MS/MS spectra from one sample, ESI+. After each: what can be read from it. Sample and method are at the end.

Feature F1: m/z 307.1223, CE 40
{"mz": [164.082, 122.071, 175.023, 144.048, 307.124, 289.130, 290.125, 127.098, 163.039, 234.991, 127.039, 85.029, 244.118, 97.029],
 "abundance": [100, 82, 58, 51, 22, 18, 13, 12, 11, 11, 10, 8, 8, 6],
 "assignment": ["C8H10N3O+", "C6H8N3+", "", "C6H10NOS+", "C14H19N4O2S+ precursor", "", "", "C5H11N4+", "C7H5N3O2+•", "", "", "C4H5O2+", "", "C5H5O2+"]}
Call: Tentative composition C14H19N4O2S+. (p = 0.59) The spectrum may be mixed. Eluted at 4.7 min.
Candidates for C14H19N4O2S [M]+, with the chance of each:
- CC(=O)OCCc1sc[n+](Cc2cnc(C)nc2N)c1C, p=0.14
- CC(=O)Nc1ccc(C[n+]2csc(CCO)c2C)c(N)n1, p=0.04
- not listed, p=0.82

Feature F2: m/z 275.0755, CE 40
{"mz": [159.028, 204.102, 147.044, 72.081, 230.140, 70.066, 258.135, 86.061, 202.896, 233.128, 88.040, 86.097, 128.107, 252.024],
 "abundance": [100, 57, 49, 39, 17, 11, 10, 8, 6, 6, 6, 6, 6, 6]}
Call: Low-mass fragments fit 86.061 C4H8NO+, 72.081 C4H10N+, 70.066 C4H8N+. The spectrum may be mixed. Eluted at 4.7 min.

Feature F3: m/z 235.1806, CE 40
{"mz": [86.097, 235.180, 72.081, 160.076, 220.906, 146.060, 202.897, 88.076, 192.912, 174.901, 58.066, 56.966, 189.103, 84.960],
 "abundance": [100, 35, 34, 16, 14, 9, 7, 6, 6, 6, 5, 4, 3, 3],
 "assignment": ["C5H12N+", "C14H23N2O+ precursor", "C4H10N+", "", "", "", "", "C4H10NO+", "", "", "C3H8N+", "", "", ""]}
Call: Ion C14H23N2O+, likely [M+H]+ of C14H22N2O; structure open. Class: Carboxylic acids and derivatives. (p = 0.89) The spectrum may be mixed. Eluted at 4.7 min.

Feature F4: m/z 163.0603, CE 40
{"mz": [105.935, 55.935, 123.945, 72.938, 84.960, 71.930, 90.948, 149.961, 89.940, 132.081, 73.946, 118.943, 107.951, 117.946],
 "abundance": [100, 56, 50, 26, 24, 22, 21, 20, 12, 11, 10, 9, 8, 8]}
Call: Tentative composition C6H11O5+. May be an in-source fragment. Much of the strong signal is not assigned to this ion. The spectrum may be mixed. Eluted at 4.7 min.

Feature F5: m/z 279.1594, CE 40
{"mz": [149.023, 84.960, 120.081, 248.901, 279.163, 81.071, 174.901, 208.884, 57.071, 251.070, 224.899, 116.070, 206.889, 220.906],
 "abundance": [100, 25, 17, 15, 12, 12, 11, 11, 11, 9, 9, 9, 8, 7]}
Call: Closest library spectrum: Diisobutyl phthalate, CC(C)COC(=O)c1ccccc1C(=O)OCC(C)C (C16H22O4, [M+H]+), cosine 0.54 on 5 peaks; too weak to name it. Ranked ion formulas (unconfirmed): C16H23O4+ (27% of fragment height). Low-mass fragments fit 120.081 C8H10N+, 81.071 C6H9+. Commonly read as 120.081 (phenylalanine immonium), though other structures fit. The spectrum may be mixed. Eluted at 4.7 min.

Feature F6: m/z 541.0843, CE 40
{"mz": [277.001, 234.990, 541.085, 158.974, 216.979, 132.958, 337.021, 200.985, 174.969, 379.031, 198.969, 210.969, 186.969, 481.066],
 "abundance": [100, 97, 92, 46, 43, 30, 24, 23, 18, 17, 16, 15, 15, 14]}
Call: Ranked ion formulas (unconfirmed): C17H28NaO14P2+ (97% of fragment height). Neutral losses: C2H4O2 to 481.066, C12H20O10 to 216.979. Eluted at 4.8 min.

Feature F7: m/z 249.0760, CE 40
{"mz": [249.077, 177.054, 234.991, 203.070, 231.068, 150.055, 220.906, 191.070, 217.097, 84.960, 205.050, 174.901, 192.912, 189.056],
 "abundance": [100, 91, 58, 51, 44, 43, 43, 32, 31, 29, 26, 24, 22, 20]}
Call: The ion is C13H13O5+. This scan alone may not settle the call. The spectrum may be mixed. Eluted at 4.7 min.

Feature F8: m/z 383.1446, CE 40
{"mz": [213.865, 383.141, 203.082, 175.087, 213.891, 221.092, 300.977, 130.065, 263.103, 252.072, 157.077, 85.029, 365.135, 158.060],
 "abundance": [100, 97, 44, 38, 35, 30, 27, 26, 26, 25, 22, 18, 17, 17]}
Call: Neutral losses: H2O to 365.135, C6H10O5 to 221.092, C6H12O6 to 203.082. Low-mass fragments fit 157.077 C10H9N2+, 130.065 C9H8N+, 85.029 C4H5O2+. Commonly read as 130.065 (indole methylene), though other structures fit. Eluted at 4.7 min.

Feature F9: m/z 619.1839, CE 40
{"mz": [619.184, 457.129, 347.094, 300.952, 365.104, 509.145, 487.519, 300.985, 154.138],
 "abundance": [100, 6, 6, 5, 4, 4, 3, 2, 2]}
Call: The ion is C24H36NaO17+. This scan alone may not settle the call. Eluted at 4.7 min.

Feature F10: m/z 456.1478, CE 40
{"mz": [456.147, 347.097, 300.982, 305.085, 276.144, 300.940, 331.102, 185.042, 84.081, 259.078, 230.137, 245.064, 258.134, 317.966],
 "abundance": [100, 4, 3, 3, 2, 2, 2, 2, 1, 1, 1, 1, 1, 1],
 "assignment": ["C18H27NNaO11+ precursor", "C12H20NaO10+", "C8H6NaO11+", "C10H18NaO9+", "C12H22NO6+", "", "C12H20NaO9+", "C6H10NaO5+", "C5H10N+", "", "C9H21NNaO4+", "C8H14NaO7+", "C12H20NO5+", ""]}
Call: Tentative composition C18H27NNaO11+. (p = 0.79). Eluted at 4.7 min.

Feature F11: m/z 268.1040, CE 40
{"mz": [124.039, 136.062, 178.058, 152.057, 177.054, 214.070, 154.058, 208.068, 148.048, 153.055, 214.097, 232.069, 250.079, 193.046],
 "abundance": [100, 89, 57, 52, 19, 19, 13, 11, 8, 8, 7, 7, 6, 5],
 "assignment": ["C6H6NO2+", "C5H6N5+", "", "C5H6N5O+", "C8H7N3O2+•", "C7H10N4O4+•", "", "", "", "", "", "", "", ""]}
Call: Tentative composition C10H14N5O4+. (p = 0.82) The spectrum may be mixed. Eluted at 4.7 min.

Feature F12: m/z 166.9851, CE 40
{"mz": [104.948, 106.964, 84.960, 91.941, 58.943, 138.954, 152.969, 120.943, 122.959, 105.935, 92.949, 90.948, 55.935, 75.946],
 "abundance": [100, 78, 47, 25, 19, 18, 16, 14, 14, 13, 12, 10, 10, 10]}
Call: Reads as inorganic or metal-containing ion. (p = 0.80). Eluted at 4.7 min.

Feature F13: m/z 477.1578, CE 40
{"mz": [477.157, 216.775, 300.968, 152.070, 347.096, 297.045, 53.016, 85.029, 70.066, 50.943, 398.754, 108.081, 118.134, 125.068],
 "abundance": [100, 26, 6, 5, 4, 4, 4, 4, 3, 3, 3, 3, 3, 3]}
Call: Low-mass fragments fit 118.134 C5H16N3+, 108.081 C7H10N+, 85.029 C4H5O2+, 70.066 C4H8N+. Eluted at 4.7 min.

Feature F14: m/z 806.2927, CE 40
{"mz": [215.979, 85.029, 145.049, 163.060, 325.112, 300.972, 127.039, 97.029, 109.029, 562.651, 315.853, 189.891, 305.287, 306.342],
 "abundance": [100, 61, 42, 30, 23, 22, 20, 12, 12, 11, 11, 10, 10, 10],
 "assignment": ["", "C4H5O2+", "C6H9O4+", "C6H11O5+", "C22H15NO2+•", "", "C6H7O3+", "C5H5O2+", "C6H5O2+", "", "", "", "", ""]}
Call: Tentative composition C31H52NO23+. (p = 0.82). Eluted at 4.7 min.

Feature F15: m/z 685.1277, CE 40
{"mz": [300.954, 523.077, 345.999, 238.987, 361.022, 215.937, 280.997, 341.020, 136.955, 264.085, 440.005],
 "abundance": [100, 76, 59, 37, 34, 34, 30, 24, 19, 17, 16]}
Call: Neutral losses: C6H10O5 to 523.077, C12H20O10 to 361.022. Eluted at 4.8 min.

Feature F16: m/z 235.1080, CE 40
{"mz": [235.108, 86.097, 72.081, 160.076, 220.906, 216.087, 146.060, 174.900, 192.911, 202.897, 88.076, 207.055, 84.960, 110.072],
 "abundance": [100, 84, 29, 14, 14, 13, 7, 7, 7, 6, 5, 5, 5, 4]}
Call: The ion is C12H15N2O3+. This scan alone may not settle the call. The spectrum may be mixed. Eluted at 4.7 min.

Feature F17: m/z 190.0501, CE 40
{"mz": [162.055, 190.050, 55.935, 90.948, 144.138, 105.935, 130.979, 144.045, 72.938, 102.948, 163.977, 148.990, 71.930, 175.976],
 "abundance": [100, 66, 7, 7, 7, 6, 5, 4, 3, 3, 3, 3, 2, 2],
 "assignment": ["C9H8NO2+ (CO lost)", "C10H8NO3+ precursor", "", "", "", "", "", "", "", "", "", "", "", ""]}
Call: The ion is C10H8NO3+. This scan alone may not settle the call. (p = 0.97) The spectrum may be mixed. Eluted at 4.7 min.
Candidates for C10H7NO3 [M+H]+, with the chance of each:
- Kynurenic acid, O=C(O)c1cc(=O)c2ccccc2[nH]1, p=0.23
- 8-hydroxy-2-quinolinecarboxylic acid, O=C(O)c1ccc2cccc(O)c2n1, p=0.07
- (4-oxo-1H-quinolin-2-yl) formate, O=COc1cc(=O)c2ccccc2[nH]1, p=0.03
- not listed, p=0.67

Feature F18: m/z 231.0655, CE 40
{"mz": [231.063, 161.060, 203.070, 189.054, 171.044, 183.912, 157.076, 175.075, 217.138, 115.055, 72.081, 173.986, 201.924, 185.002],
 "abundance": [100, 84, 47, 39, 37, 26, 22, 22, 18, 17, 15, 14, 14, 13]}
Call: Neutral losses: CO to 203.070, C2H2O to 189.054, C2H4O2 to 171.044. Low-mass fragments fit 157.076 C10H9N2+, 115.055 C9H7+, 72.081 C4H10N+. The spectrum may be mixed. Eluted at 4.7 min.

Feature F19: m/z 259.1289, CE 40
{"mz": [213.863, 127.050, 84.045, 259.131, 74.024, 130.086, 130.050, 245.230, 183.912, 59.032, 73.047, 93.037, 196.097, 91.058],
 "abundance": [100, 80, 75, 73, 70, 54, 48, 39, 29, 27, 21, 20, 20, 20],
 "assignment": ["", "C5H7N2O2+", "C4H6NO+", "C11H19N2O5+ precursor", "C2H4NO2+", "C6H12NO2+", "C5H8NO3+", "", "", "", "", "", "C10H14NO3+ (CH5NO2 lost)", ""]}
Call: Tentative composition C11H19N2O5+. Class: Carboxylic acids and derivatives. (p = 0.59) The spectrum may be mixed. Eluted at 4.7 min.

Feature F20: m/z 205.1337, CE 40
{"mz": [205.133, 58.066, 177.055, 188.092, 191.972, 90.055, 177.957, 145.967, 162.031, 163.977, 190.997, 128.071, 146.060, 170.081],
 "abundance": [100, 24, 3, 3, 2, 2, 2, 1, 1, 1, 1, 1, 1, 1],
 "assignment": ["C12H17N2O+ precursor", "C3H8N+", "", "", "", "", "", "", "", "", "", "", "", ""]}
Call: Tentative composition C12H17N2O+. The call may need more than this one scan. (p = 0.83). Eluted at 4.7 min.
Candidates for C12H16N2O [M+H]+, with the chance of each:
- N-Methylcytisine, CN1CC2CC(C1)c1cccc(=O)n1C2, p=0.36
- not listed, p=0.64

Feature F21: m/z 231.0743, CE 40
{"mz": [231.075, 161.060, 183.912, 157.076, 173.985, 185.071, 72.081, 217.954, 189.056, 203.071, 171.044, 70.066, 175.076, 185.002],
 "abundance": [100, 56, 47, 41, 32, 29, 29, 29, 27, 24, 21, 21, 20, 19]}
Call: Tentative composition C10H12N2NaO3+. Another ion of the same compound would help confirm this. The spectrum may be mixed. Eluted at 4.7 min.

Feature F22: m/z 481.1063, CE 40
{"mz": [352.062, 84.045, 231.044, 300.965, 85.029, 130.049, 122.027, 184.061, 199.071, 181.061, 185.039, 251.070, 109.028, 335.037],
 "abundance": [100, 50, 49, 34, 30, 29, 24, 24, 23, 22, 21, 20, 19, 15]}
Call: Low-mass fragments fit 109.028 C6H5O2+, 85.029 C4H5O2+, 84.045 C4H6NO+. Commonly read as 84.045 (glutamate or glutamine fragment), though other structures fit. Eluted at 4.7 min.

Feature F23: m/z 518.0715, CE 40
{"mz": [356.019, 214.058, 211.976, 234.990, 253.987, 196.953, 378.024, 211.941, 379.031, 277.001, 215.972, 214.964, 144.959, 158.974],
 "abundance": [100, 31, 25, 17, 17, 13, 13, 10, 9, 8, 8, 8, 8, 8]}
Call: Reads as inorganic or metal-containing ion. (p = 0.80). Eluted at 4.8 min.

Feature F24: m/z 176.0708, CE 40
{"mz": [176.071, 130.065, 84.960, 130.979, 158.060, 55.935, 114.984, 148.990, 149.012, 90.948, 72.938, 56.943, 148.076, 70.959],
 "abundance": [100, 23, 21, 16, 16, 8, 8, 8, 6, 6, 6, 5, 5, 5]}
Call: Tentative composition C10H10NO2+. The spectrum may be mixed. Eluted at 4.7 min.

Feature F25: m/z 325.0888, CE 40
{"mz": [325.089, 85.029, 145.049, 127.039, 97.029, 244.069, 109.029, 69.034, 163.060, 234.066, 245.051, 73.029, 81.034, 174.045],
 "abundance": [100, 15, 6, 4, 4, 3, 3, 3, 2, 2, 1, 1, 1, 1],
 "assignment": ["C13H18NaO8+ precursor", "C4H5O2+", "C6H9O4+", "C6H7O3+", "C5H5O2+", "", "C6H5O2+", "C4H5O+", "C6H11O5+", "", "", "C3H5O2+", "C5H5O+", ""]}
Call: Tentative composition C13H18NaO8+. This scan alone may not settle the call. (p = 0.69). Eluted at 4.7 min.

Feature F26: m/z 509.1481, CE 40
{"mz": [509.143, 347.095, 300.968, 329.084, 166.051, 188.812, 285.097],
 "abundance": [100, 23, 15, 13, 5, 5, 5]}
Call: Ranked ion formulas (unconfirmed): C19H26N4NaO11+ (88% of fragment height). Neutral losses: C6H10O5 to 347.095, C6H12O6 to 329.084. Eluted at 4.7 min.

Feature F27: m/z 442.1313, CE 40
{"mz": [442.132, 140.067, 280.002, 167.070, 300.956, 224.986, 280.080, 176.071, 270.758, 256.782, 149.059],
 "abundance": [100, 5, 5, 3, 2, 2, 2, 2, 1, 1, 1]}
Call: The ion is C17H25NNaO11+. Another ion of the same compound would help confirm this. Eluted at 4.7 min.

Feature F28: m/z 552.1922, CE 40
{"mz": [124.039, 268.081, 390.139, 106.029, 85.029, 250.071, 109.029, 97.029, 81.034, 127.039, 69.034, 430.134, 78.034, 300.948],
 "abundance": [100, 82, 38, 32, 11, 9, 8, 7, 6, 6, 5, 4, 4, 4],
 "assignment": ["C6H6NO2+", "", "C16H24NO10+", "C6H4NO+", "C4H5O2+", "C12H12NO5+", "C6H5O2+", "C5H5O2+", "C5H5O+", "C6H7O3+", "C4H5O+", "C18H24NO11+", "C5H4N+", ""]}
Call: Ion C22H34NO15+, likely [M+H]+ of C22H33NO15; structure open. (p = 0.87). Eluted at 4.8 min.

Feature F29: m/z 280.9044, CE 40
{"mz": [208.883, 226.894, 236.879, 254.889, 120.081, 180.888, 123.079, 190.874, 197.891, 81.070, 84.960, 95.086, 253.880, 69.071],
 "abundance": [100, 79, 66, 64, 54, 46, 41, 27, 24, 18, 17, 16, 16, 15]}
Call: Reads as inorganic or metal-containing ion. (p = 0.80) The spectrum may be mixed. Eluted at 4.7 min.

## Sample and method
Organism: Triticum aestivum
MS platform: Thermo Q Exactive HF-X Orbitrap
Strain: Zhoumai 22
Extract: 80% methanol
Method: positive polarity, C18
Material: grain
This injection: chromatography: Reversed phase; Thermo Hypersil GOLD C18 (100 x 2.1mm, 1.9um); cultivar: ZM22
Dataset: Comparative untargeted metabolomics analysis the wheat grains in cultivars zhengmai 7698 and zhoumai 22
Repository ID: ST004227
